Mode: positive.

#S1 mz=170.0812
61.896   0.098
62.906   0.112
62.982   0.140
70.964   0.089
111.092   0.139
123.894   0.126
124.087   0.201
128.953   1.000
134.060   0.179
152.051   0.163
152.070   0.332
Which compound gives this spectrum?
Ion formula probably C8H12NO3+. This spectrum alone may not be enough to confirm it. Some main peaks are unassigned, so the spectrum may be mixed. Elutes at 10.4 min. CE 40.

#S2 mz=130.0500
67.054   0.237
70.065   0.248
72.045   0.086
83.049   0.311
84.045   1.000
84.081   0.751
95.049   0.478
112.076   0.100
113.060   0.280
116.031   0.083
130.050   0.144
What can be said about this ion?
Composition C5H8NO3+; not identified further. A better scan would help confirm this. The spectrum may be mixed. Elutes at 12.0 min. CE 40.

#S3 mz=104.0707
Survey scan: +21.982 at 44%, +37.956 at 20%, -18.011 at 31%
56.050   0.167 "C3H6N+ loss of CH4O2"
58.065   1.000 "C3H8N+ loss of CH2O2"
60.081   0.703 "C3H10N+ loss of CO2"
62.922   0.070
62.982   0.719
68.050   0.077 "C4H6N+ loss of 2 H2O"
69.034   0.226 "C4H5O+ loss of H2O + NH3"
74.060   0.124 "C3H8NO+ loss of CH2O"
75.083   0.077
86.060   0.608 "C4H8NO+ loss of H2O"
87.044   0.756 "C4H7O2+ loss of NH3"
104.071   0.138 "C4H10NO2+ (precursor)"
Best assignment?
Ion C4H10NO2+, likely [M+H]+ of C4H9NO2; structure open. Elutes at 12.1 min. CE 40.

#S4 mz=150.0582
56.050   0.566 "C3H6N+ loss of C2H6O2S"
61.011   0.328 "C2H5S+ loss of C3H7NO2"
88.075   0.551 "C4H10NO+ loss of CH2OS"
104.053   0.440 "C4H10NS+ loss of CH2O2"
132.102   1.000
133.032   0.463 "C5H9O2S+ loss of NH3"
What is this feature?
Composition C5H12NO2S+; not identified further. The spectrum may be mixed. Elutes at 13.5 min. CE 40.

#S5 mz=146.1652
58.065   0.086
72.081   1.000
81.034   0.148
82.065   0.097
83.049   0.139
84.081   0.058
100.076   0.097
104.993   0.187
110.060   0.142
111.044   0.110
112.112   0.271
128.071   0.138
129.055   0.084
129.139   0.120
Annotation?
[M+H]+ of C7H19N3; probably spermidine, NCCCCNCCCN or a near isomer. The spectrum may be mixed. Elutes at 14.0 min. CE 40.

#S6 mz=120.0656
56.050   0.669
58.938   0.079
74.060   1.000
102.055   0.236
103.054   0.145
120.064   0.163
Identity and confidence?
Mass differences fit CH2O2 to 74.060, CH2O2 + H2O to 56.050. Tentative formulas, best first: C4H10NO3+, score 0.94. Top candidate: [M+H]+ of C4H9NO3. Assuming C4H10NO3+: assigned ions: 102.055 C4H8NO2+, 74.060 C3H8NO+, 56.050 C3H6N+. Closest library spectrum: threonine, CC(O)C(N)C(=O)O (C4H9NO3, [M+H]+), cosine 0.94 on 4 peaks; too weak to name it. The spectrum may be mixed. Elutes at 15.6 min. CE 40.

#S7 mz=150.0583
56.050   0.503 "C3H6N+ loss of C2H6O2S"
58.065   0.129 "C3H8N+ loss of C2H4O2S"
61.011   0.219 "C2H5S+ loss of C3H7NO2"
70.065   0.417 "C4H8N+ loss of CH4O2S"
88.076   0.410 "C4H10NO+ loss of CH2OS"
104.053   0.544 "C4H10NS+ loss of CH2O2"
114.091   0.300
132.102   1.000
133.032   0.326 "C5H9O2S+ loss of NH3"
Identity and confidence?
Composition C5H12NO2S+; not identified further. Class: Carboxylic acids and derivatives. The spectrum may be mixed. Elutes at 16.0 min. CE 40.

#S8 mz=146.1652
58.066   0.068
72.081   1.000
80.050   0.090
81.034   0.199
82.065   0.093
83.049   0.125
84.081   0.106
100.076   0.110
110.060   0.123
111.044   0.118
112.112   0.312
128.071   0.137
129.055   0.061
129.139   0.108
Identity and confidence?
[M+H]+ of C7H19N3; best candidate, uncertain: spermidine, NCCCCNCCCN. The spectrum may be mixed. Elutes at 16.0 min. CE 40.

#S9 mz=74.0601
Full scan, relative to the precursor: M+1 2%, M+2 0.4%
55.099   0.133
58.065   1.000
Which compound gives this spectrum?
Composition C3H8NO+; not identified further. A better scan would help confirm this. Elutes at 16.5 min. CE 40.

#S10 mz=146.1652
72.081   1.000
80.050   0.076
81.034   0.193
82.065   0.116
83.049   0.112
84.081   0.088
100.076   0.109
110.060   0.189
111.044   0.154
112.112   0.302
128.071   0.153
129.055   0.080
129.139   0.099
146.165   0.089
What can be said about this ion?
[M+H]+ of C7H19N3; best candidate, uncertain: spermidine, NCCCCNCCCN. Some main peaks are unassigned, so the spectrum may be mixed. The spectrum may be mixed. Elutes at 16.6 min. CE 40.

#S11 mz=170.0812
59.061   0.078
68.050   0.116 "C4H6N+"
70.065   0.243 "C4H8N+"
111.092   1.000
124.076   0.046 "C7H10NO+ loss of CH2O2"
134.060   0.423 "C8H8NO+ loss of 2 H2O"
152.071   0.990 "C8H10NO2+ loss of H2O"
170.081   0.051 "C8H12NO3+ (precursor)"
What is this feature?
Composition C8H12NO3+; not identified further. Class: Pyridines and derivatives. The spectrum may be mixed. Elutes at 17.5 min. CE 40.

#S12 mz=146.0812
64.928   0.072
84.045   0.071 "C4H6NO+ loss of C2H6O2"
84.081   1.000 "C5H10N+ loss of CH2O3"
105.954   0.051
123.964   0.272
130.086   0.226
Best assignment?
Ion C6H12NO3+, likely [M+H]+ of C6H11NO3; structure open. The spectrum may be mixed. Elutes at 18.0 min. CE 40.

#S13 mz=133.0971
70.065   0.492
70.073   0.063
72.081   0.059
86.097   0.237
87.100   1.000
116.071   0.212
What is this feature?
Composition C5H13N2O2+; not identified further. The spectrum may be mixed. Elutes at 18.1 min. CE 40.

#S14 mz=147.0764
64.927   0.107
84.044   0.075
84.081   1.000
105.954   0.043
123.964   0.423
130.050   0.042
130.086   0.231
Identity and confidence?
Composition C5H11N2O3+; not identified further. The spectrum may be mixed. Elutes at 18.2 min. CE 40.

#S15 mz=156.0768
56.050   0.139 "C3H6N+"
58.065   0.312 "C3H8N+ loss of C3H2N2O2"
59.061   0.135 "C2H7N2+ loss of C4H3NO2"
87.092   0.168
97.076   0.501 "C5H9N2+ loss of CHNO2"
108.989   0.102
110.071   1.000 "C5H8N3+ loss of CH2O2"
What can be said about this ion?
[M+H]+ of C6H9N3O2; best candidate, uncertain: histidine, NC(Cc1c[nH]cn1)C(=O)O. The spectrum may be mixed. Elutes at 18.8 min. CE 40.
Possible structures for C6H9N3O2 [M+H]+ (probability): histidine, NC(Cc1c[nH]cn1)C(=O)O: 0.66; none of these: 0.34

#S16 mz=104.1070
56.050   0.125 "C3H6N+ loss of C2H8O"
57.034   0.057 "C3H5O+ loss of C2H9N"
58.065   0.726 "C3H8N+ loss of C2H6O"
60.081   0.175 "C3H10N+ loss of C2H4O"
62.060   0.054 "C2H8NO+ loss of C3H6"
62.982   0.064
66.982   0.051
69.033   0.142
86.060   0.424
87.044   0.360
104.107   1.000 "C5H14NO+ (precursor)"
Best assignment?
[M]+ of C5H14NO; probably Choline, C[N+](C)(C)CCO or a near isomer. The spectrum may be mixed. Elutes at 19.0 min. CE 40.
Possible structures for C5H14NO [M]+ (probability): Choline, C[N+](C)(C)CCO: 0.47; none of these: 0.53

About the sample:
Species: Mus musculus
Mass spectrometer: Thermo Q Exactive Plus Orbitrap
Preparation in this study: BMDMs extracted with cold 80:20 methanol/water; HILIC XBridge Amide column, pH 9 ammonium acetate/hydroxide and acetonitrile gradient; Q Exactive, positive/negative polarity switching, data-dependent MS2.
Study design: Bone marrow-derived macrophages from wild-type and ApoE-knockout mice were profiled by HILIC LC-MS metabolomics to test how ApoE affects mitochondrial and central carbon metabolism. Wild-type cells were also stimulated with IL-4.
Run details: treatment: untreated; material: bone marrow-derived macrophages; genotype: ApoE knockout; chromatography: HILIC; XBridge Amide (100 x 4.6mm, 3.5um)
Project: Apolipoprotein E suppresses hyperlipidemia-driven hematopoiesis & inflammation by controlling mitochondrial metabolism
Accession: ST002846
